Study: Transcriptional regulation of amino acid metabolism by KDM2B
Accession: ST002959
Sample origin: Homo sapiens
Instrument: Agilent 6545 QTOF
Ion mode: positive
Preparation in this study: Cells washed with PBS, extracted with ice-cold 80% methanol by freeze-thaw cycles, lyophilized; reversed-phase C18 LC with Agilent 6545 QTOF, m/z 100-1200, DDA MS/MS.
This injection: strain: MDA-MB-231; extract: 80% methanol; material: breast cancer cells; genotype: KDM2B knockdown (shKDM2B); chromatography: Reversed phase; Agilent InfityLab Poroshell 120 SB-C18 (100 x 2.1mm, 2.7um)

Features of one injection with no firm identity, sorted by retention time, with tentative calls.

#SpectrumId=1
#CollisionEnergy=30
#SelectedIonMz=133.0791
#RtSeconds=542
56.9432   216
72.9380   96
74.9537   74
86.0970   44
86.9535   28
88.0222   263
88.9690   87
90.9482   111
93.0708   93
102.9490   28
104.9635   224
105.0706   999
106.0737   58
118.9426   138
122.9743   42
Best ion formula, uncertain: C5H13N2S+. Much of the strong signal is not assigned to this ion.

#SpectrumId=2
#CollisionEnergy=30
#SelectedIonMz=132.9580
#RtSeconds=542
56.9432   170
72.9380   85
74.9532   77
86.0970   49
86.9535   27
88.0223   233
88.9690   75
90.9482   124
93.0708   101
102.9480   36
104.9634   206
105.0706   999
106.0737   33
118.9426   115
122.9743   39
Not annotated. The spectrum may be mixed.

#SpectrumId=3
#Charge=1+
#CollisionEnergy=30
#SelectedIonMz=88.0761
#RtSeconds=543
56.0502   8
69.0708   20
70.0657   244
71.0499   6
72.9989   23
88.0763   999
The ion is C4H10NO+.
Chance of each structure: Diethanolamine, OCCNCCO as [M+H-H2O]+ 28%; 1,2-dimethylaziridin-2-ol, CN1CC1(C)O as [M+H]+ 5%; 2-(1-Aziridinyl)ethanol, OCCN1CC1 as [M+H]+ 4%; not listed 63%
Annotated peaks: 70.0657 = C4H8N+; 88.0763 = C4H10NO+ precursor

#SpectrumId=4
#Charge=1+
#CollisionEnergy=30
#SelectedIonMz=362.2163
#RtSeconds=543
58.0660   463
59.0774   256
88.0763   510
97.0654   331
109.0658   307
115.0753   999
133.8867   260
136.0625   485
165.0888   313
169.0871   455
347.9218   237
Best ion formula, uncertain: C17H32NO7+. This scan alone may not settle the call.
Annotated peaks: 97.0654 = C6H9O+; 109.0658 = C7H9O+; 115.0753 = C6H11O2+; 169.0871 = C9H13O3+

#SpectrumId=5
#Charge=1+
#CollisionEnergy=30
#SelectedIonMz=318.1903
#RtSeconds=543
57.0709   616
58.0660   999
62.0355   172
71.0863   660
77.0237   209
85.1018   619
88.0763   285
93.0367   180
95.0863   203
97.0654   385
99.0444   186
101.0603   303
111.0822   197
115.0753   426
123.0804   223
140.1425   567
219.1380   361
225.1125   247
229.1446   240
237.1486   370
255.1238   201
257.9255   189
Best ion formula, uncertain: C15H28NO6+.
Annotated peaks: 57.0709 = C4H9+; 58.0660 = C3H8N+; 71.0863 = C5H11+; 77.0237 = C2H5O3+; 85.1018 = C6H13+; 88.0763 = C4H10NO+; 95.0863 = C7H11+; 97.0654 = C6H9O+; 99.0444 = C5H7O2+; 101.0603 = C5H9O2+; 115.0753 = C6H11O2+; 123.0804 = C8H11O+; 219.1380 = C14H19O2+; 225.1125 = C12H17O4+; 229.1446 = C12H21O4+; 237.1486 = C14H21O3+; 255.1238 = C13H19O5+

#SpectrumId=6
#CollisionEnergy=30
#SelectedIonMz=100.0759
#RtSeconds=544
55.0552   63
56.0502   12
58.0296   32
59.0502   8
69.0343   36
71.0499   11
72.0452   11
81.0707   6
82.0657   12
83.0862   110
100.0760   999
Best ion formula, uncertain: C5H10NO+.
Annotated peaks: 55.0552 = C4H7+; 56.0502 = C3H6N+; 58.0296 = C2H4NO+; 59.0502 = C3H7O+; 69.0343 = C4H5O+; 71.0499 = C4H7O+; 72.0452 = C3H6NO+; 82.0657 = C5H8N+; 100.0760 = C5H10NO+ precursor

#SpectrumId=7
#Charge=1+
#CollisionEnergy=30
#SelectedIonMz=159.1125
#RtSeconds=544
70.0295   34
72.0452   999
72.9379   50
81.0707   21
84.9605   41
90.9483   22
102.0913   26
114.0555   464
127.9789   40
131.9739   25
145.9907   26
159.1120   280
Tentatively N,N-dimethylmorpholine-4-carboxamide, CN(C)C(=O)N1CCOCC1 (C7H14N2O2, [M+H]+).
Chance of each structure for C7H14N2O2 [M+H]+: N,N-dimethylmorpholine-4-carboxamide, CN(C)C(=O)N1CCOCC1 55%; not listed 45%
Annotated peaks: 72.0452 = C3H6NO+; 114.0555 = C5H8NO2+; 159.1120 = C7H15N2O2+ precursor

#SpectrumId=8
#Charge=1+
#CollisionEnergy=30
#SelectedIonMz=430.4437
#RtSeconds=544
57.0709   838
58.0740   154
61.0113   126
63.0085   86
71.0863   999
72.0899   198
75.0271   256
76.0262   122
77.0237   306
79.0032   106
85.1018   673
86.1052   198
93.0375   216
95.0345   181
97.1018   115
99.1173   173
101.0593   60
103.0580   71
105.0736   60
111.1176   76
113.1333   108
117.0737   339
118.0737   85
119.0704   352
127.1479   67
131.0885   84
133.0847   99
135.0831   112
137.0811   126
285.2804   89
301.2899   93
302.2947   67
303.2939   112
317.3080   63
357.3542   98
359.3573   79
Low-mass fragments fit 119.0704 C5H11O3+, 113.1333 C8H17+, 111.1176 C8H15+, 99.1173 C7H15+, 97.1018 C7H13+, 85.1018 C6H13+, 77.0237 C2H5O3+, 71.0863 C5H11+.

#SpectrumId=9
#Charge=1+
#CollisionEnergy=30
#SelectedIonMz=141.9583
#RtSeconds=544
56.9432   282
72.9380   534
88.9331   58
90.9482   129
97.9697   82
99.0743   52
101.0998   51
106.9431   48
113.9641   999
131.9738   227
Reads as inorganic or metal-containing ion.

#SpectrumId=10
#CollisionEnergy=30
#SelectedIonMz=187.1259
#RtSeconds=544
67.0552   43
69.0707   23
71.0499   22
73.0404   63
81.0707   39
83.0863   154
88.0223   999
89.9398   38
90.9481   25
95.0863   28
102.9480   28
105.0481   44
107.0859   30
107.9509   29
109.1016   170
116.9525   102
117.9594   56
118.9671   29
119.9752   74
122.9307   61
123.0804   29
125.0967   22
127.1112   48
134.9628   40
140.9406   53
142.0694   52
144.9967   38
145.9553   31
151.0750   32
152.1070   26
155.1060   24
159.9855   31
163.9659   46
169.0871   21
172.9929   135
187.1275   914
Tentatively 3-cyclohexyl-1,1-dimethylthiourea, CN(C)C(=S)NC1CCCCC1 (C9H18N2S, [M+H]+).
Chance of each structure for C9H18N2S [M+H]+: 3-cyclohexyl-1,1-dimethylthiourea, CN(C)C(=S)NC1CCCCC1 59%; not listed 41%
Annotated peaks: 67.0552 = C5H7+; 83.0863 = C6H11+; 88.0223 = C3H6NS+; 105.0481 = C3H9N2S+; 109.1016 = C8H13+; 142.0694 = C7H12NS+; 187.1275 = C9H19N2S+ precursor

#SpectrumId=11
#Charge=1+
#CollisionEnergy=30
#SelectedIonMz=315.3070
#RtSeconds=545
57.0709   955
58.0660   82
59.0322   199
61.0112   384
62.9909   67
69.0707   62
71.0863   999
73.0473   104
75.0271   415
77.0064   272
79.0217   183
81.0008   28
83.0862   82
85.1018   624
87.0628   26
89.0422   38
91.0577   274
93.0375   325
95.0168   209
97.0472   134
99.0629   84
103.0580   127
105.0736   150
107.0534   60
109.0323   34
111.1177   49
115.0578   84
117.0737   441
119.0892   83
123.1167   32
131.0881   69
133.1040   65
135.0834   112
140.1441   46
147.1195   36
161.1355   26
Low-mass fragments fit 85.1018 C6H13+, 83.0862 C6H11+, 71.0863 C5H11+, 69.0707 C5H9+.

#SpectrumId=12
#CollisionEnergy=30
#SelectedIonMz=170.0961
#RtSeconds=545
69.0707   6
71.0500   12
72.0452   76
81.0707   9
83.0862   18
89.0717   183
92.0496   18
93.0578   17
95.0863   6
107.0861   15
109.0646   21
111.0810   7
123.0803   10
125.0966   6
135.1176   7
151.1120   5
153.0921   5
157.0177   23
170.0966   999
The ion is C12H12N+.

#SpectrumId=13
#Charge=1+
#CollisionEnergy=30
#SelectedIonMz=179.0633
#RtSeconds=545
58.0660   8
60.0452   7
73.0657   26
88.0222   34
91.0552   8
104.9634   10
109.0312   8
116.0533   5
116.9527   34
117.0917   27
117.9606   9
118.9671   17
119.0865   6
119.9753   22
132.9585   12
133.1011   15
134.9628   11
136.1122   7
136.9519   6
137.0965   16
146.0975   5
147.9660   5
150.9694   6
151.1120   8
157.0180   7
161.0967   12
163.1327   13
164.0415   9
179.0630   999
Low-mass fragments fit 117.0917 C6H13O2+.

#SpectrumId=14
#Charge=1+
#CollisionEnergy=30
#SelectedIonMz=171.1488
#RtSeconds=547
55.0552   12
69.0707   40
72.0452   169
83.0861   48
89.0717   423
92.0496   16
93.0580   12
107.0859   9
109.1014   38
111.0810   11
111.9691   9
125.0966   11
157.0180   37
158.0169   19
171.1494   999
Tentatively 3-Cyclohexyl-1,1-dimethylurea, CN(C)C(=O)NC1CCCCC1 (C9H18N2O, [M+H]+).
Chance of each structure for C9H18N2O [M+H]+: 3-Cyclohexyl-1,1-dimethylurea, CN(C)C(=O)NC1CCCCC1 64%; not listed 36%
Annotated peaks: 69.0707 = C5H9+; 72.0452 = C3H6NO+; 83.0861 = C6H11+; 89.0717 = C3H9N2O+; 109.1014 = C8H13+; 171.1494 = C9H19N2O+ precursor

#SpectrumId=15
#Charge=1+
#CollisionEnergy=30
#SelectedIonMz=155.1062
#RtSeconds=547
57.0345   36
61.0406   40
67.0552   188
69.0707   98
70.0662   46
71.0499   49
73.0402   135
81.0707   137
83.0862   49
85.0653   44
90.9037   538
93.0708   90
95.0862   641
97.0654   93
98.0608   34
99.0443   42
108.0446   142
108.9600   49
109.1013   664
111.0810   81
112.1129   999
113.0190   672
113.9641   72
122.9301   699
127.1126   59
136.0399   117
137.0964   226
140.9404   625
C9H15O2+; most likely C9H14O2 as [M+H]+. No structure assigned. Much of the strong signal is not assigned to this ion.

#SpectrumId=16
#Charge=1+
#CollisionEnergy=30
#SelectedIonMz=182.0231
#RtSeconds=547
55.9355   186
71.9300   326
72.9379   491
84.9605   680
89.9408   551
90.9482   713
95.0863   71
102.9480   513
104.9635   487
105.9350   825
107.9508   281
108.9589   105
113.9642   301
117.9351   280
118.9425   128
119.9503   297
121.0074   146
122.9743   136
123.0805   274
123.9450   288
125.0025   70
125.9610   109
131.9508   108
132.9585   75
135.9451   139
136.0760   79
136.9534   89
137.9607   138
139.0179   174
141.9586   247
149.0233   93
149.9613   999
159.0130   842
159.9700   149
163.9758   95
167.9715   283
Reads as inorganic or metal-containing ion.
